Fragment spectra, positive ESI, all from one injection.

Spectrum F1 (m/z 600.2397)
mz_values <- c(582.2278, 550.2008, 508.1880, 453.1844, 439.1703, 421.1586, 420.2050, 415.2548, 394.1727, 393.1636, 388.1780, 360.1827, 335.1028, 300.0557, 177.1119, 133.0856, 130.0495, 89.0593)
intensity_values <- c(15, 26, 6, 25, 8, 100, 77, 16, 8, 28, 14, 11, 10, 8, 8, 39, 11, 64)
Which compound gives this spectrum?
Precursor loses H2O to 582.2278. Low-mass fragments fit 133.0856 C6H13O3+, 130.0495 C5H8NO3+, 89.0593 C4H9O2+. Formula: undetermined. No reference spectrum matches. Retention 568 s.

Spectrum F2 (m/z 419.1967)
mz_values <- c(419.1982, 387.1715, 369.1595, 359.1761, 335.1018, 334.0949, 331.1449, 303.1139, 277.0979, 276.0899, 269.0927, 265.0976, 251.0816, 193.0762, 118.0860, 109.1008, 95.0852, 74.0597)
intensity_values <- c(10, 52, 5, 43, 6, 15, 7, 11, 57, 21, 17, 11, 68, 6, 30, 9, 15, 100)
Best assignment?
C25H27N2O4+; most likely C25H26N2O4 as [M+H]+. No structure assigned. Retention 565 s.
Assigned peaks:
- 74.0597: C3H8NO+
- 95.0852: C7H11+
- 109.1008: C8H13+
- 118.0860: C5H12NO2+
- 193.0762: C13H9N2+
- 251.0816: C15H11N2O2+
- 265.0976: C16H13N2O2+
- 269.0927: C15H13N2O3+
- 276.0899: C17H12N2O2+•
- 277.0979: C17H13N2O2+
- 331.1449: C21H19N2O2+ (loss of C4H8O2)
- 334.0949: C19H14N2O4+•
- 335.1018: C19H15N2O4+ (loss of C6H12)
- 359.1761: C23H23N2O2+ (loss of C2H4O2)
- 369.1595: C24H21N2O2+ (loss of CH6O2)
- 387.1715: C24H23N2O3+ (loss of CH4O)
- 419.1982: C25H27N2O4+ precursor

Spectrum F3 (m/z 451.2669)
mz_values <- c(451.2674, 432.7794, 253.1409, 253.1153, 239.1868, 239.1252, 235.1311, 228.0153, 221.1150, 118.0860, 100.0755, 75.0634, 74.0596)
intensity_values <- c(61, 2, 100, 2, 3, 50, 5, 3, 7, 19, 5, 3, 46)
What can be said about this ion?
C23H40NaO7+; most likely C23H40O7 as [M+Na]+. No structure assigned. Likely class: Carboxylic acids and derivatives. Retention 564 s.
Assigned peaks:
- 221.1150: C11H18NaO3+
- 235.1311: C12H20NaO3+
- 239.1252: C11H20NaO4+
- 253.1409: C12H22NaO4+
- 451.2674: C23H40NaO7+ precursor
Candidates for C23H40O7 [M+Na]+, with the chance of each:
- CCOC(=O)C(C)C1CCC(CC(C)OC(=O)C(C)C2CCC(CC(O)CC)O2)O1 (in silico), p=0.21
- not listed, p=0.79

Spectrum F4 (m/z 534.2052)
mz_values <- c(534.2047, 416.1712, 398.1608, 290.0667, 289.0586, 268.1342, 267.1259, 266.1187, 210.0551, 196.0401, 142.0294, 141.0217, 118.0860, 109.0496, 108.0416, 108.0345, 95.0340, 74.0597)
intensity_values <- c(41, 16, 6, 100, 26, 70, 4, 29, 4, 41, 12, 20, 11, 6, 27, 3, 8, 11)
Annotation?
Low-mass fragments fit 118.0860 C5H12NO2+, 109.0496 C3H9O4+, 74.0597 C3H8NO+. Formula: undetermined. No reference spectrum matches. Retention 565 s.

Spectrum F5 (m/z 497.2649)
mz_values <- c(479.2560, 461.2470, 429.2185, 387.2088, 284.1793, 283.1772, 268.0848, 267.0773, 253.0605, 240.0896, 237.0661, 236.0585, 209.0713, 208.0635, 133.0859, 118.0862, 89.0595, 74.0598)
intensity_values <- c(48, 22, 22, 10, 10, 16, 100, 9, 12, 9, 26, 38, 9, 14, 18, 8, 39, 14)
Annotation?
Best ion formula, uncertain: C28H37N2O6+. Retention 561 s.
Assigned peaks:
- 74.0598: C3H8NO+
- 118.0862: C5H12NO2+
- 208.0635: C13H8N2O+•
- 209.0713: C13H9N2O+
- 236.0585: C14H8N2O2+•
- 237.0661: C14H9N2O2+
- 253.0605: C14H9N2O3+
- 267.0773: C15H11N2O3+
- 268.0848: C15H12N2O3+•
- 283.1772: C15H25NO4+•
- 429.2185: C27H29N2O3+ (loss of CH8O3)

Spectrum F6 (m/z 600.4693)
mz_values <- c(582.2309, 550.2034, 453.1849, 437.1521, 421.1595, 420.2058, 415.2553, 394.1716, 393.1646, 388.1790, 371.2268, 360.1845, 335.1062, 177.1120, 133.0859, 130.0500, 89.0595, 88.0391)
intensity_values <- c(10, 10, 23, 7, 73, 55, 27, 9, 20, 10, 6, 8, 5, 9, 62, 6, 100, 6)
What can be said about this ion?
Tentatively Polidocanol, CCCCCCCCCCCCOCCOCCOCCOCCOCCOCCOCCOCCOCCO or a related isomer (C30H62O10, [M+NH4]+). Retention 569 s.

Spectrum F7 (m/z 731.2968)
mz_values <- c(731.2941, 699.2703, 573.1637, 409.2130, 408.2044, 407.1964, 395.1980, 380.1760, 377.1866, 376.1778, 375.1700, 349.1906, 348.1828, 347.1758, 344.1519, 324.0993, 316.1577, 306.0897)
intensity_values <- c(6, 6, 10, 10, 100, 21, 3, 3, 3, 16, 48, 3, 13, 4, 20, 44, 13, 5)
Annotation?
Candidate ion formulas, none certain: C43H43N2O9+, score 0.11. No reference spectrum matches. Retention 573 s.

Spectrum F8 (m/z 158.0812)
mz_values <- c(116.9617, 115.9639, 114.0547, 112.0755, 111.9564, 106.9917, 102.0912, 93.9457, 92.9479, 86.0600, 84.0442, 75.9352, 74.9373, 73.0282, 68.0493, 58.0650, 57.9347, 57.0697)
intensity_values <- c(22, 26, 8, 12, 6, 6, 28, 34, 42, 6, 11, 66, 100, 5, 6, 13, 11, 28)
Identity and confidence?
Best ion formula, uncertain: C7H12NO3+. Much of the strong signal is not assigned to this ion. Retention 559 s.

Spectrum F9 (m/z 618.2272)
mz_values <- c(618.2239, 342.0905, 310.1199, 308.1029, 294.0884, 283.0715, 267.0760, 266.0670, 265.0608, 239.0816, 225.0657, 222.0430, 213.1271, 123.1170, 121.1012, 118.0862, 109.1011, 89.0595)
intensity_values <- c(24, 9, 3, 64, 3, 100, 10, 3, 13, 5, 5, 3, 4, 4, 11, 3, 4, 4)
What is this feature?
Low-mass fragments fit 121.1012 C9H13+. Candidate ion formulas, none certain: C33H36N3O7S+, score 0.16. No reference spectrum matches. Retention 563 s.

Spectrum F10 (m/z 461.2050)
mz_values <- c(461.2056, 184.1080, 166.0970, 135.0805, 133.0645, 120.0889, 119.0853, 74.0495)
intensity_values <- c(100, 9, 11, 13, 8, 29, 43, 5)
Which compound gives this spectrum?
Tentatively streptophenazine M, COC(=O)c1cccc2nc3c(C(O)C(CCCCC(C)C)C(=O)OC)cccc3nc12 or a related isomer (C25H30N2O5, [M+Na]+). Likely class: Diazanaphthalenes. Another ion of the same compound would help confirm this. Retention 569 s.
Assigned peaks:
- 119.0853: C9H11+
- 133.0645: C9H9O+
- 135.0805: C9H11O+
- 461.2056: C25H30N2NaO5+ precursor

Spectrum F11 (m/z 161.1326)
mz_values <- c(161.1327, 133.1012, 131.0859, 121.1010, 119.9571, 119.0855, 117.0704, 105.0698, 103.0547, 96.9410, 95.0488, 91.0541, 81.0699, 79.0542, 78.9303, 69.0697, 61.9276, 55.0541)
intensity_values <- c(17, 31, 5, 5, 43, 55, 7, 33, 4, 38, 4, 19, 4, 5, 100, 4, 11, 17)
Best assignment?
Best ion formula, uncertain: C12H17+. Much of the strong signal is not assigned to this ion. Retention 550 s.

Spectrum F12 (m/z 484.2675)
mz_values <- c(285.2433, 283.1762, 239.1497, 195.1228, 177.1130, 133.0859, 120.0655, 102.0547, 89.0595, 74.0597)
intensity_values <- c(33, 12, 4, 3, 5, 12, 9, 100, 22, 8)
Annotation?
Low-mass fragments fit 133.0859 C6H13O3+, 120.0655 C4H10NO3+, 102.0547 C4H8NO2+, 89.0595 C4H9O2+, 74.0597 C3H8NO+. Candidate ion formulas, none certain: C26H39NNaO6+, score 0.21. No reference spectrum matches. Retention 573 s.

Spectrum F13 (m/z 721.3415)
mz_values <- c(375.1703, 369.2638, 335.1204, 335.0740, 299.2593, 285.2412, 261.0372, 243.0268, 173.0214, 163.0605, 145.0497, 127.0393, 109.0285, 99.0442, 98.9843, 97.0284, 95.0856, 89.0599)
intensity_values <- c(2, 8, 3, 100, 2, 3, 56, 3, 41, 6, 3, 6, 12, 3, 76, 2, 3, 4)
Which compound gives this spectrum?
Low-mass fragments fit 163.0605 C6H11O5+, 127.0393 C6H7O3+, 109.0285 C6H5O2+. Formula: undetermined. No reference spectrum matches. Retention 571 s.

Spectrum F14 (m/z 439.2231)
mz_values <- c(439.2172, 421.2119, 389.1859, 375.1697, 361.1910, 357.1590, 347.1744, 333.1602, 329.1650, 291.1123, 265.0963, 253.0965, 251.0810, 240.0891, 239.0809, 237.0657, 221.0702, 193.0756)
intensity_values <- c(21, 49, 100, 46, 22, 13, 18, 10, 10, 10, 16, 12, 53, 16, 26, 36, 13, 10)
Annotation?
Tentatively streptophenazine M, COC(=O)c1cccc2nc3c(C(O)C(CCCCC(C)C)C(=O)OC)cccc3nc12 or a related isomer (C25H30N2O5, [M+H]+). Likely class: Diazanaphthalenes. Retention 570 s.
Assigned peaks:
- 193.0756: C13H9N2+
- 221.0702: C14H9N2O+
- 237.0657: C14H9N2O2+
- 239.0809: C14H11N2O2+
- 240.0891: C14H12N2O2+•
- 251.0810: C15H11N2O2+
- 253.0965: C15H13N2O2+
- 265.0963: C16H13N2O2+
- 291.1123: C18H15N2O2+
- 329.1650: C22H21N2O+
- 333.1602: C21H21N2O2+
- 347.1744: C22H23N2O2+ (loss of C3H8O3)
- 357.1590: C23H21N2O2+ (loss of C2H10O3)
- 361.1910: C23H25N2O2+ (loss of C2H6O3)
- 375.1697: C23H23N2O3+ (loss of C2H8O2)
- 389.1859: C24H25N2O3+ (loss of CH6O2)
- 421.2119: C25H29N2O4+ (loss of H2O)
Candidates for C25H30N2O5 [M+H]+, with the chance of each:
- Streptophenazine G, CCC(C)CCCC(O)C(C(=O)OC)c1cccc2nc3c(C(=O)OC)cccc3nc12, p=0.15
- CCC(C)CCCC(C(=O)OC)C(O)c1cccc2nc3c(C(=O)OC)cccc3nc12, p=0.14
- streptophenazine M, COC(=O)c1cccc2nc3c(C(O)C(CCCCC(C)C)C(=O)OC)cccc3nc12, p=0.07
- Streptophenazine F, COC(=O)c1cccc2nc3c(C(C(=O)OC)C(O)CCCCC(C)C)cccc3nc12, p=0.05
- not listed, p=0.59

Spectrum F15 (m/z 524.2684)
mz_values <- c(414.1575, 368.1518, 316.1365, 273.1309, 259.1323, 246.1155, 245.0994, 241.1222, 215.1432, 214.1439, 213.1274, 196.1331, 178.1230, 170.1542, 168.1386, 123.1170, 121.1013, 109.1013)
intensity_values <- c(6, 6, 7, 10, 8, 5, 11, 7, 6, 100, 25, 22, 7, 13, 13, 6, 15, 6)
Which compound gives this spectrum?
Candidate ion formulas, none certain: C27H42NO7S+, score 0.84. Top candidate: [M+H]+ of C27H41NO7S. If C27H42NO7S+: assigned ions: 414.1575 C19H28NO7S+, 368.1518 C18H26NO5S+, 316.1365 C18H22NO2S+, 273.1309 C17H21OS+, 259.1323 C16H19O3+, 246.1155 C11H20NO3S+, 245.0994 C15H17OS+, 241.1222 C16H17O2+, 215.1432 C15H19O+, 214.1439 C11H20NO3+, 213.1274 C15H17O+, 196.1331 C11H18NO2+, 178.1230 C11H16NO+, 170.1542 C10H20NO+, 168.1386 C10H18NO+, 123.1170 C9H15+, 121.1013 C9H13+, 109.1013 C8H13+. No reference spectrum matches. Retention 562 s.

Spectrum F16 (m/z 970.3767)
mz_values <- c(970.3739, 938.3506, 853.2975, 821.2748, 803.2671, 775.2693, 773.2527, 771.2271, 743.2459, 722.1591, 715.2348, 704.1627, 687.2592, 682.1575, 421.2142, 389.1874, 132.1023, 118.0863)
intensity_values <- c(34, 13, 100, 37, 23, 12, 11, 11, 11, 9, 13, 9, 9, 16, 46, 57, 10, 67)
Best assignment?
Precursor loses CH4O to 938.3506. Low-mass fragments fit 132.1023 C6H14NO2+, 118.0863 C5H12NO2+. Formula: undetermined. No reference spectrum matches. Retention 553 s.

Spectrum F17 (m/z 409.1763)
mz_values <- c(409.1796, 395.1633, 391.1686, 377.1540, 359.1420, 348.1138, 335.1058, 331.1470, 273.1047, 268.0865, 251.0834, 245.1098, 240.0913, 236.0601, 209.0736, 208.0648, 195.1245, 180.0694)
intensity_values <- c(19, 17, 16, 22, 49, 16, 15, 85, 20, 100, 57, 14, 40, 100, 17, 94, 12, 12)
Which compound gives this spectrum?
Formula: undetermined. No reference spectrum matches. Retention 558 s.

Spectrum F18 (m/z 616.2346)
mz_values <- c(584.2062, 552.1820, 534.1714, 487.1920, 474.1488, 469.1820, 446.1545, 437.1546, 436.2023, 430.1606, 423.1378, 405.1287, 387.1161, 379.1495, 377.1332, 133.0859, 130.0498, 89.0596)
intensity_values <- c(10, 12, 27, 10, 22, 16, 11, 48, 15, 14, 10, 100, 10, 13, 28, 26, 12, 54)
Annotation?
Low-mass fragments fit 133.0859 C6H13O3+, 130.0498 C5H8NO3+, 89.0596 C4H9O2+. Formula: undetermined. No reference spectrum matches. Retention 554 s.

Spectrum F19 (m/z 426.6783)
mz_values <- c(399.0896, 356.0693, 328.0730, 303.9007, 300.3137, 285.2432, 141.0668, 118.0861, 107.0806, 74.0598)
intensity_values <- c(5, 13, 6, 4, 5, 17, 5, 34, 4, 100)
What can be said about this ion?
Low-mass fragments fit 118.0861 C5H12NO2+, 74.0598 C3H8NO+. Formula: undetermined. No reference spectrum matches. Retention 574 s.

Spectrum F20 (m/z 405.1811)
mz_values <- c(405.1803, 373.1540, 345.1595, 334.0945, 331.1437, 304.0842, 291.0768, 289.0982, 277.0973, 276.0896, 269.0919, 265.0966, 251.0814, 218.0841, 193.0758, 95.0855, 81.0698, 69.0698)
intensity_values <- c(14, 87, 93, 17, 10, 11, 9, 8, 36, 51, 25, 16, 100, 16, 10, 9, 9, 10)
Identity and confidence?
C24H25N2O4+; most likely C24H24N2O4 as [M+H]+. No structure assigned. Likely class: Diazanaphthalenes. Retention 543 s.
Assigned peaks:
- 69.0698: C5H9+
- 81.0698: C6H9+
- 95.0855: C7H11+
- 193.0758: C13H9N2+
- 218.0841: C15H10N2+•
- 251.0814: C15H11N2O2+
- 265.0966: C16H13N2O2+
- 269.0919: C15H13N2O3+
- 276.0896: C17H12N2O2+•
- 277.0973: C17H13N2O2+
- 291.0768: C17H11N2O3+
- 304.0842: C18H12N2O3+•
- 331.1437: C21H19N2O2+ (loss of C3H6O2)
- 334.0945: C19H14N2O4+•
- 345.1595: C22H21N2O2+ (loss of C2H4O2)
- 373.1540: C23H21N2O3+ (loss of CH4O)
- 405.1803: C24H25N2O4+ precursor

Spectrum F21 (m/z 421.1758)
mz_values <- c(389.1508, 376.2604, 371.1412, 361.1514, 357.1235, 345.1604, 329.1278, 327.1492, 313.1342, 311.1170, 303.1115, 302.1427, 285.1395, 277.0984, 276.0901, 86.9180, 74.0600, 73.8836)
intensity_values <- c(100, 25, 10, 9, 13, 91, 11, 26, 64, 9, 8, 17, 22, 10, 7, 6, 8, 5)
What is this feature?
Best ion formula, uncertain: C24H25N2O5+. Retention 561 s.
Assigned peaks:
- 74.0600: C3H8NO+
- 285.1395: C20H17N2+
- 311.1170: C21H15N2O+
- 313.1342: C21H17N2O+
- 327.1492: C22H19N2O+ (loss of C2H6O4)
- 329.1278: C21H17N2O2+ (loss of C3H8O3)
- 345.1604: C22H21N2O2+ (loss of C2H4O3)
- 357.1235: C22H17N2O3+ (loss of C2H8O2)
- 389.1508: C23H21N2O4+ (loss of CH4O)

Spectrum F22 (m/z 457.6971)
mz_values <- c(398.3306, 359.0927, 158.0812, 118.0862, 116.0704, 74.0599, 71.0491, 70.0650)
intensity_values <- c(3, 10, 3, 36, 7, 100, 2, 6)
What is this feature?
Low-mass fragments fit 118.0862 C5H12NO2+, 116.0704 C5H10NO2+, 74.0599 C3H8NO+, 70.0650 C4H8N+. Formula: undetermined. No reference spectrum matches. Retention 575 s.

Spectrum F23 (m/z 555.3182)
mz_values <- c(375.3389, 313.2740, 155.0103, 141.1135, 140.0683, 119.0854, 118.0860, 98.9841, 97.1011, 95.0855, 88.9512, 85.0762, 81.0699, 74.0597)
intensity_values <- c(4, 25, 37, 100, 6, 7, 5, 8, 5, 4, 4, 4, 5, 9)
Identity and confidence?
Low-mass fragments fit 141.1135 C6H13N4+, 119.0854 C9H11+, 118.0860 C5H12NO2+, 74.0597 C3H8NO+. Formula: undetermined. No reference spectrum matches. Retention 552 s.

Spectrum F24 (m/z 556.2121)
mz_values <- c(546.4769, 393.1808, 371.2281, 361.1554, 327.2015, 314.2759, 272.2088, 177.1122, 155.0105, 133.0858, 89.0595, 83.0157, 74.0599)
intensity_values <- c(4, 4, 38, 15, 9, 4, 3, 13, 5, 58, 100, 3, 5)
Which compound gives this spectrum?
Low-mass fragments fit 133.0858 C6H13O3+, 89.0595 C4H9O2+. Candidate ion formulas, none certain: C28H34N3O7S+, score 0.28. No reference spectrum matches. Retention 566 s.

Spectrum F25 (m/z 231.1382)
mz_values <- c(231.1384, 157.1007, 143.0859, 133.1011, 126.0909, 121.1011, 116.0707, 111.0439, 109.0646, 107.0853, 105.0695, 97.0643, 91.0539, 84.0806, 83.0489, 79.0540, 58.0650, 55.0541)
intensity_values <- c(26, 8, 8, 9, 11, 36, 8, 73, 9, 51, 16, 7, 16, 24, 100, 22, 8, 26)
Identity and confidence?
Low-mass fragments fit 157.1007 C12H13+, 143.0859 C11H11+, 133.1011 C10H13+, 121.1011 C9H13+, 111.0439 C6H7O2+, 109.0646 C7H9O+, 107.0853 C8H11+, 105.0695 C8H9+, 97.0643 C6H9O+, 91.0539 C7H7+, 84.0806 C5H10N+, 83.0489 C5H7O+, 79.0540 C6H7+, 58.0650 C3H8N+, 55.0541 C4H7+. Formula: undetermined. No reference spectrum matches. Retention 573 s.

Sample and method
Organism: Amycolatopsis japonicum
Instrument: Orbitrap ID-X
Preparation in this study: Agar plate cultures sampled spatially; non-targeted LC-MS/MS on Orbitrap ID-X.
Setting: agar plate
Genotype: EDDS gene deletion mutant
Data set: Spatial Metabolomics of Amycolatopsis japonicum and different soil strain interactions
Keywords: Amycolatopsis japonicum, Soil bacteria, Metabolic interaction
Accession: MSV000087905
